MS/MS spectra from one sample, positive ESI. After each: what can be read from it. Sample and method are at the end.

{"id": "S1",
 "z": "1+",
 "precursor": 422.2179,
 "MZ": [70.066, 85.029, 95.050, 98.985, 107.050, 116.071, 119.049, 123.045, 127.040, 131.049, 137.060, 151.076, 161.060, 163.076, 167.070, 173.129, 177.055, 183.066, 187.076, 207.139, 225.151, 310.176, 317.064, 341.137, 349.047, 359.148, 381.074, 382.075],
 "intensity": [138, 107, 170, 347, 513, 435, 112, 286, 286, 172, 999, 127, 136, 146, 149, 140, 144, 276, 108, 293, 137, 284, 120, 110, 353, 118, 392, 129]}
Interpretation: Fragment formulas: 137.060 C8H9O2+, 107.050 C7H7O+. Best ion formula, uncertain: C22H32NO7+. Retention 561 s.

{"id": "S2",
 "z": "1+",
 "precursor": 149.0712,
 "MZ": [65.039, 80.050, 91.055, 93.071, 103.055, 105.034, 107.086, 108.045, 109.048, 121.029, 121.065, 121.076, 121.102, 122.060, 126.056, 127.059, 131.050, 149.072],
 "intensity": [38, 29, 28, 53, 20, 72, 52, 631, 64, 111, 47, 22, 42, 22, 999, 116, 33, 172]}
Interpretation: Assigned ions: 108.045 C6H6NO+, 105.034 C7H5O+, 93.071 C7H9+. Best ion formula, uncertain: C8H9N2O+. Retention 560 s.

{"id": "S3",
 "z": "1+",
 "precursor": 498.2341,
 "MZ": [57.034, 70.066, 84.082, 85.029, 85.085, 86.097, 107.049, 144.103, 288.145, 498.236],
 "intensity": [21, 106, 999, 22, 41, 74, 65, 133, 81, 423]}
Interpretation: Fragments with one fitting formula: 144.103 C7H14NO2+, 86.097 C5H12N+, 84.082 C5H10N+. Possible markers: 84.082 (lysine or pipecolate immonium). No confident formula. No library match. Retention 559 s.

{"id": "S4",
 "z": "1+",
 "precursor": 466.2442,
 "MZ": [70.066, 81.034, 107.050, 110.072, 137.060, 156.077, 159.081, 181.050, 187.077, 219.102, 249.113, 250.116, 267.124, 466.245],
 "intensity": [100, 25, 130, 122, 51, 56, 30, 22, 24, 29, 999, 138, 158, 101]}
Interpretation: Best ion formula, uncertain: C24H36NO8+. Retention 561 s.

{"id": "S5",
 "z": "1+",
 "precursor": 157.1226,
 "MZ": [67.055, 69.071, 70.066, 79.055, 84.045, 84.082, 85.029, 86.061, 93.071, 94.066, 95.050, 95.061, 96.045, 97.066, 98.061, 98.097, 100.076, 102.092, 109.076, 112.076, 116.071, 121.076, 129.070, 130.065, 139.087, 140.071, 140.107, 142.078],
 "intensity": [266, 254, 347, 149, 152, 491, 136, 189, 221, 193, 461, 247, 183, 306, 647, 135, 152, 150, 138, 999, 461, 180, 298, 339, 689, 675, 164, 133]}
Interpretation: Fragments with one fitting formula: 112.076 C6H10NO+, 98.061 C5H8NO+, 84.082 C5H10N+. Possible markers: 84.082 (lysine or pipecolate immonium). No confident formula. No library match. Retention 559 s.

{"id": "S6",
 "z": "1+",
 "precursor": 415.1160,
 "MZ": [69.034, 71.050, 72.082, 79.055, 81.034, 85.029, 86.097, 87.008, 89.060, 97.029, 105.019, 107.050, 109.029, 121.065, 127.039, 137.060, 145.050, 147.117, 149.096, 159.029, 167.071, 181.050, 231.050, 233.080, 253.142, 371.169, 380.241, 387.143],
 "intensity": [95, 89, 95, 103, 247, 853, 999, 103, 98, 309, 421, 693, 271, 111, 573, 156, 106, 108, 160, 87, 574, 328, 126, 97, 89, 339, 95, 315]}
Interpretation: Fragments with one fitting formula: 107.050 C7H7O+, 86.097 C5H12N+, 85.029 C4H5O2+. Possible markers: 86.097 (leucine or isoleucine immonium). No confident formula. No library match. Retention 561 s.

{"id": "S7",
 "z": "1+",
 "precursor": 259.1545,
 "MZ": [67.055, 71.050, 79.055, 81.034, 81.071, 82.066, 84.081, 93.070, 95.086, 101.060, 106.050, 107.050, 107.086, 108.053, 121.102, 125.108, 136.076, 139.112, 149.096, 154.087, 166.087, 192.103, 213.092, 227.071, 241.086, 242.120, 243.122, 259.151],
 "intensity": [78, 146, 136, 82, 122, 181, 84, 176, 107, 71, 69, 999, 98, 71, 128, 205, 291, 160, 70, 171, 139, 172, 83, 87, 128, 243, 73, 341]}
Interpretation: Main product ions: 107.050 C7H7O+, 93.070 C7H9+. Best ion formula, uncertain: C13H23O5+. Retention 559 s.

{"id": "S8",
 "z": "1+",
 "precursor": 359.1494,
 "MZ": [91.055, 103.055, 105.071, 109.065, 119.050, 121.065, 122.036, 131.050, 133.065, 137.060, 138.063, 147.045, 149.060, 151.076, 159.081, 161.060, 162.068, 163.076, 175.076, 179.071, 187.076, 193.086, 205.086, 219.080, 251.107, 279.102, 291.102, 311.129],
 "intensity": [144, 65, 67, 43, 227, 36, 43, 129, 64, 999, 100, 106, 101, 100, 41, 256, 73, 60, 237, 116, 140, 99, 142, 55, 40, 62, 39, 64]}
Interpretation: Fragments: 161.060 C10H9O2+, 137.060 C8H9O2+. [M+H-H2O]+ of C20H24O7; best candidate, uncertain: COc1cc(C(O)C(CO)Oc2ccc(C=CCO)cc2OC)ccc1O. Retention 560 s.
Possible structures for C20H24O7 [M+H-H2O]+ (probability): COc1cc(C(O)C(CO)Oc2ccc(C=CCO)cc2OC)ccc1O (0.58); something else (0.42)

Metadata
Source: Cyrtopodium glutiniferum
MS platform: Q Exactive Plus
Preparation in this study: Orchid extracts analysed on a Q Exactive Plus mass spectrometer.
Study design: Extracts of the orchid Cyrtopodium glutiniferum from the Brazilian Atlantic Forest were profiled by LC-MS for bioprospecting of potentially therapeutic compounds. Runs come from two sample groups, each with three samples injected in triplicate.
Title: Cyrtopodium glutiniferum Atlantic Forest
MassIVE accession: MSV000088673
